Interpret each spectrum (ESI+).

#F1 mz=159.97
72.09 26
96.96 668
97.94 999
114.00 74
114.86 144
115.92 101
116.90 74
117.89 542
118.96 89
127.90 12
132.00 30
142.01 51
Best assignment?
Likely inorganic or metal-containing ion. Confidence 0.65. Elutes at 8 s.

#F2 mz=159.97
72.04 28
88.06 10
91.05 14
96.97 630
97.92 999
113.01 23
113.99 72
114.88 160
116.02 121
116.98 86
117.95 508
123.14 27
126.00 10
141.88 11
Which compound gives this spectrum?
Likely inorganic or metal-containing ion. Confidence 0.65. Elutes at 60 s.

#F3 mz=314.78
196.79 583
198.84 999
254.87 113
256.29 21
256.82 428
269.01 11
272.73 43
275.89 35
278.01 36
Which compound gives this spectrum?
Likely inorganic or metal-containing ion. Confidence 0.65. Elutes at 96 s.

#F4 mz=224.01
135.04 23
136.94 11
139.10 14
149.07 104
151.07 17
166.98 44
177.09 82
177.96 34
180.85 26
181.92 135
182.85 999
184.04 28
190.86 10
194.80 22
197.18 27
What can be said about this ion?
Likely inorganic or metal-containing ion. Confidence 0.65. Elutes at 218 s.

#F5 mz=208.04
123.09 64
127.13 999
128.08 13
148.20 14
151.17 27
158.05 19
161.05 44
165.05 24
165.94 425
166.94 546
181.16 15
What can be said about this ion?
Likely inorganic or metal-containing ion. A better scan would help confirm this. Confidence 0.78. Elutes at 1531 s.

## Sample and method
Sample origin: Thalassiosira pseudonana
MS platform: Thermo Scientific LTQ FT Ultra
Method: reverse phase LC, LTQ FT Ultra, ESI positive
Extract: 90:10 water:acetonitrile
Dataset: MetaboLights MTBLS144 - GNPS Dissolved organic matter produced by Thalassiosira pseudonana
Keywords: Thalassiosira pseudonana
